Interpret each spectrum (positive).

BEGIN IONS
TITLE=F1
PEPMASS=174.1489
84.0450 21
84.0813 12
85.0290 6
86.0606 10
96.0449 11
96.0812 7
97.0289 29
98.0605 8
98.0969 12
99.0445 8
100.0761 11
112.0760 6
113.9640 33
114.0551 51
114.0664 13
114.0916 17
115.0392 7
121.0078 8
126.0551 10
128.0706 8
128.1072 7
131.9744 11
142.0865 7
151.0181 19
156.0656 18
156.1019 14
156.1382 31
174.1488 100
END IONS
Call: C9H20NO2+; most likely C9H19NO2 as [M+H]+. No structure assigned. Elutes at 48 s.

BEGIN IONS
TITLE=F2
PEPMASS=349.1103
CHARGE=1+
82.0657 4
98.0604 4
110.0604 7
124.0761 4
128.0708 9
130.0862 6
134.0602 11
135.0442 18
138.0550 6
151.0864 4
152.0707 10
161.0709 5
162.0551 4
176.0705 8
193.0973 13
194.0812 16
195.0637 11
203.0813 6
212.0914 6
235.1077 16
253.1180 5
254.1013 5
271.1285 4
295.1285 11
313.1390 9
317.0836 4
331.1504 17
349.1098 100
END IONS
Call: Mass differences fit CH4O to 317.0836. Low-mass fragments fit 152.0707 C8H10NO2+, 151.0864 C8H11N2O+, 138.0550 C7H8NO2+, 130.0862 C6H12NO2+, 128.0708 C6H10NO2+, 124.0761 C7H10NO+, 110.0604 C6H8NO+, 98.0604 C5H8NO+. No formula scored well. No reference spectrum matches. Elutes at 49 s.

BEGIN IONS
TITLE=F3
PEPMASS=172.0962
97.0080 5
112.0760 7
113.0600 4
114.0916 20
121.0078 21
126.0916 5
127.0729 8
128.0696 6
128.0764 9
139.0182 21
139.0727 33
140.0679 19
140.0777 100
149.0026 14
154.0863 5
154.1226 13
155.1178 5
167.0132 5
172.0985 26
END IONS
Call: Low-mass fragments fit 154.0863 C8H12NO2+, 126.0916 C7H12NO+, 114.0916 C6H12NO+, 112.0760 C6H10NO+. No formula scored well. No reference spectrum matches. Elutes at 49 s.

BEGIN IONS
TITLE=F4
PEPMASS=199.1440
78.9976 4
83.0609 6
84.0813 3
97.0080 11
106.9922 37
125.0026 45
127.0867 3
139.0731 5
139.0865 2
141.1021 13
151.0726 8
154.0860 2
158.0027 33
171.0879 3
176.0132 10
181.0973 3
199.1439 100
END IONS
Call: Best ion formula, uncertain: C10H19N2O2+. May be an in-source fragment. Much of the strong signal is not assigned to this ion. Elutes at 54 s.

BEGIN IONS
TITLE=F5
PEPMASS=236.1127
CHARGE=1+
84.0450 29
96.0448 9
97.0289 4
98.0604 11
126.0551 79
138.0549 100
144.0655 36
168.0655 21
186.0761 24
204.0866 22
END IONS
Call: Likely Methyl 2-acetamido-2-deoxy-glucopyranoside, COC1OC(CO)C(O)C(O)C1NC(C)=O or a close isomer (C9H17NO6, [M+H]+). Class: Organooxygen compounds. Elutes at 55 s.
Peaks: 204.0866: C8H14NO5+; 186.0761: C8H12NO4+; 168.0655: C8H10NO3+; 144.0655: C6H10NO3+; 138.0549: C7H8NO2+; 126.0551: C6H8NO2+; 98.0604: C5H8NO+; 97.0289: C5H5O2+; 96.0448: C5H6NO+; 84.0450: C4H6NO+

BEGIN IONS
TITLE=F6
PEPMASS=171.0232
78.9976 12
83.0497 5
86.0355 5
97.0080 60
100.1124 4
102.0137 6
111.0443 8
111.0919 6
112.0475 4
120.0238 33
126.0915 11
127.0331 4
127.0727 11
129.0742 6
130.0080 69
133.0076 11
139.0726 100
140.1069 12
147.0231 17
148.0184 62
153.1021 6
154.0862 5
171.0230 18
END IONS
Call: Low-mass fragments fit 111.0443 C6H7O2+. No formula scored well. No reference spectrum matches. Elutes at 58 s.

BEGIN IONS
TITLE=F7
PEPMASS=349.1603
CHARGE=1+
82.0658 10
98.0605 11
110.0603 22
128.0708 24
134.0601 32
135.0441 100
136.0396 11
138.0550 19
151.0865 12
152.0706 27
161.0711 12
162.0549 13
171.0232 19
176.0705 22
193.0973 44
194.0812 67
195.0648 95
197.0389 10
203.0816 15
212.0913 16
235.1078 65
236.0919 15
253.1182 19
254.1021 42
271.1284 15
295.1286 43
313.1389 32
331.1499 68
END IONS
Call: C14H25N2O8+; most likely C14H24N2O8 as [M+H]+. No structure assigned. Elutes at 58 s.
Peaks: 331.1499: C14H23N2O7+; 313.1389: C14H21N2O6+; 295.1286: C14H19N2O5+; 271.1284: C12H19N2O5+; 254.1021: C12H16NO5+; 253.1182: C12H17N2O4+; 236.0919: C12H14NO4+; 235.1078: C12H15N2O3+; 212.0913: C10H14NO4+; 203.0816: C11H11N2O2+; 176.0705: C10H10NO2+; 162.0549: C9H8NO2+; 161.0711: C9H9N2O+; 152.0706: C8H10NO2+; 151.0865: C8H11N2O+; 138.0550: C7H8NO2+; 136.0396: C7H6NO2+; 135.0441: C8H7O2+; 134.0601: C8H8NO+; 128.0708: C6H10NO2+; 110.0603: C6H8NO+; 98.0605: C5H8NO+; 82.0658: C5H8N+

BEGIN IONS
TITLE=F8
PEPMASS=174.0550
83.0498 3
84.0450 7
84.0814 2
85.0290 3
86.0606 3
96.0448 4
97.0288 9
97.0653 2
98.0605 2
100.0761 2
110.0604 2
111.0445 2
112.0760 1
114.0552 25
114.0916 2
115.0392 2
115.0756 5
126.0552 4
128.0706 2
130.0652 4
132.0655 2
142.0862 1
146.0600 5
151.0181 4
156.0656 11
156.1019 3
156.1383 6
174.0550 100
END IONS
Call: C10H8NO2+; most likely C10H7NO2 as [M+H]+. No structure assigned. Elutes at 59 s.

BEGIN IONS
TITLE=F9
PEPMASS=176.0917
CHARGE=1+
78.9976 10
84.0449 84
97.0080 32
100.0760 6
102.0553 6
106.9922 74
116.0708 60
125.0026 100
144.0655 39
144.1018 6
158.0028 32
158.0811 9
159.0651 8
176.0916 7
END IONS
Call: C7H14NO4+; most likely C7H13NO4 as [M+H]+. No structure assigned. Much of the strong signal is not assigned to this ion. Elutes at 60 s.

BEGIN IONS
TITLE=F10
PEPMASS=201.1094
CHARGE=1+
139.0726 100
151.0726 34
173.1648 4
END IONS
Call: Best ion formula, uncertain: C6H13N6O2+. Elutes at 62 s.
Candidates for C6H12N6O2 [M+H]+, with the chance of each: COCNc1nc(N)nc(NCO)n1, p=41%; not listed, p=59%

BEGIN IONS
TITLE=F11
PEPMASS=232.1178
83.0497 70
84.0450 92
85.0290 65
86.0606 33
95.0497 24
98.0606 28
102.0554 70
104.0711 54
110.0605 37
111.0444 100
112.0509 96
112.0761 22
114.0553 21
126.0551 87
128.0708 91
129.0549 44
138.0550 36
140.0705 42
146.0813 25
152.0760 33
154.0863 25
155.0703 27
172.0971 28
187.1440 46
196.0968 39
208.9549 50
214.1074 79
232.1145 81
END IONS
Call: Mass differences fit H2O to 214.1074, 2 H2O to 196.0968, C2H4O2 to 172.0971, C6H10O4 to 86.0606. Low-mass fragments fit 172.0971 C8H14NO3+, 155.0703 C8H11O3+, 154.0863 C8H12NO2+, 146.0813 C6H12NO3+, 140.0705 C7H10NO2+, 129.0549 C6H9O3+, 128.0708 C6H10NO2+, 126.0551 C6H8NO2+, 114.0553 C5H8NO2+, 112.0761 C6H10NO+, 112.0509 C4H6N3O+, 111.0444 C6H7O2+, 110.0605 C6H8NO+, 102.0554 C4H8NO2+. No formula scored well. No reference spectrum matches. Elutes at 64 s.

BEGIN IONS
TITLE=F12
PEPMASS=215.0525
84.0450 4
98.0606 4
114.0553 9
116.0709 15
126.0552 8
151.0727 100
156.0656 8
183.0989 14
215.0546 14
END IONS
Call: No formula scored well. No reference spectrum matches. Elutes at 65 s.

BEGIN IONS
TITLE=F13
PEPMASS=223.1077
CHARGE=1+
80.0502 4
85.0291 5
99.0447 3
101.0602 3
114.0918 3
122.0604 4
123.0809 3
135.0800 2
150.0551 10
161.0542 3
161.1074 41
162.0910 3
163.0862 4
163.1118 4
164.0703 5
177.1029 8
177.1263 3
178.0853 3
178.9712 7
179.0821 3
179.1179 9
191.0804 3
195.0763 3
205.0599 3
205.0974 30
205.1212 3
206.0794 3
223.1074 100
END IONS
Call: C11H15N2O3+; most likely C11H14N2O3 as [M+H]+. No structure assigned. Elutes at 65 s.
Peaks: 223.1074: C11H15N2O3+ precursor; 205.0974: C11H13N2O2+; 195.0763: C9H11N2O3+; 179.1179: C10H15N2O+; 179.0821: C9H11N2O2+; 177.1029: C10H13N2O+; 164.0703: C9H10NO2+; 163.0862: C9H11N2O+; 162.0910: C10H12NO+; 161.1074: C10H13N2+; 150.0551: C8H8NO2+; 135.0800: C9H11O+; 123.0809: C8H11O+; 122.0604: C7H8NO+; 114.0918: C6H12NO+; 101.0602: C5H9O2+; 99.0447: C5H7O2+; 85.0291: C4H5O2+; 80.0502: C5H6N+

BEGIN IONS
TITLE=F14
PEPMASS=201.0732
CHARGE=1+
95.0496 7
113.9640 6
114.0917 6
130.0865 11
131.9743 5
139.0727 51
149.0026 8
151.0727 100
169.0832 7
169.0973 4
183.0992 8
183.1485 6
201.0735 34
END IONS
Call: Best ion formula, uncertain: C7H14NaO5+. Elutes at 68 s.

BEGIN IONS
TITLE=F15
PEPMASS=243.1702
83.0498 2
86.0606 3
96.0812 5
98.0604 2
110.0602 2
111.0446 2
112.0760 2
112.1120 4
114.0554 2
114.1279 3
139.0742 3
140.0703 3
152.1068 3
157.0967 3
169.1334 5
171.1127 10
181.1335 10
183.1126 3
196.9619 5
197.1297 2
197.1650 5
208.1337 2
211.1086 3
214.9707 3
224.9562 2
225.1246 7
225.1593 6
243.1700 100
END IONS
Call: Best ion formula, uncertain: C12H23N2O3+. Elutes at 73 s.
Peaks: 243.1700: C12H23N2O3+ precursor; 225.1593: C12H21N2O2+; 208.1337: C12H18NO2+; 197.1650: C11H21N2O+; 183.1126: C9H15N2O2+; 181.1335: C10H17N2O+; 171.1127: C8H15N2O2+; 169.1334: C9H17N2O+; 157.0967: C7H13N2O2+; 152.1068: C9H14NO+; 140.0703: C7H10NO2+; 114.1279: C7H16N+; 114.0554: C5H8NO2+; 112.1120: C7H14N+; 112.0760: C6H10NO+; 111.0446: C6H7O2+; 110.0602: C6H8NO+; 98.0604: C5H8NO+; 96.0812: C6H10N+; 86.0606: C4H8NO+; 83.0498: C5H7O+

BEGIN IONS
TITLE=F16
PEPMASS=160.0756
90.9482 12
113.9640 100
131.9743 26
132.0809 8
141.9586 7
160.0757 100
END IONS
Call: Best ion formula, uncertain: C10H10NO+. May be an in-source fragment. Much of the strong signal is not assigned to this ion. Elutes at 75 s.

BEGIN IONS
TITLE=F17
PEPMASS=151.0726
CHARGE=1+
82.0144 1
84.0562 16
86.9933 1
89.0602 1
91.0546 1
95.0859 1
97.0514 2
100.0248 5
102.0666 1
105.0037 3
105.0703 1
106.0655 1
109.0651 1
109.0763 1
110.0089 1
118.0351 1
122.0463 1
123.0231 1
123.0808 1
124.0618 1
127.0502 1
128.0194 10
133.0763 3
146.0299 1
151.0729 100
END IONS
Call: Low-mass fragments fit 109.0763 C6H9N2+, 97.0514 C3H5N4+. No formula scored well. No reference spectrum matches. Elutes at 77 s.

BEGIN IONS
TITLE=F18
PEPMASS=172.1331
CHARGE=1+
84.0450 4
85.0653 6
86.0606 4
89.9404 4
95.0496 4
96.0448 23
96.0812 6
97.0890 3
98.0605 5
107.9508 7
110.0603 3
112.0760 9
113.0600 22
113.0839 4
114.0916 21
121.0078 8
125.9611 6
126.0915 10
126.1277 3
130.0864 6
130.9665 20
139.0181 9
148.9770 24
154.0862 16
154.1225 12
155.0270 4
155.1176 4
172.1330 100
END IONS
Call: C9H18NO2+; most likely C9H17NO2 as [M+H]+. No structure assigned. Elutes at 79 s.

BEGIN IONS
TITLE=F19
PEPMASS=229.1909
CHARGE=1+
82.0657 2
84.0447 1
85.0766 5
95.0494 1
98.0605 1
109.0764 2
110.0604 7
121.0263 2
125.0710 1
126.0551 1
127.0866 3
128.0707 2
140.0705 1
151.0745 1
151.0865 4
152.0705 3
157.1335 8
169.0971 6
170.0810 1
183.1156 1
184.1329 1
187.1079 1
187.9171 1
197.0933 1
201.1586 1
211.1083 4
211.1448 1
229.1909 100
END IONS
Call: Best ion formula, uncertain: C12H25N2O2+. Elutes at 82 s.
Peaks: 229.1909: C12H25N2O2+ precursor; 184.1329: C10H18NO2+; 157.1335: C8H17N2O+; 128.0707: C6H10NO2+; 127.0866: C6H11N2O+; 125.0710: C6H9N2O+; 110.0604: C6H8NO+; 109.0764: C6H9N2+; 98.0605: C5H8NO+; 95.0494: C6H7O+; 85.0766: C4H9N2+; 84.0447: C4H6NO+; 82.0657: C5H8N+

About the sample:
Source given for the study: environmental samples
Instrument: Q Exactive
Preparation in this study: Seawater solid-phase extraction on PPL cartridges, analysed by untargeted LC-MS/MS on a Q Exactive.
Extract: PPL solid-phase extraction
Material: coastal sea water DOM
Project: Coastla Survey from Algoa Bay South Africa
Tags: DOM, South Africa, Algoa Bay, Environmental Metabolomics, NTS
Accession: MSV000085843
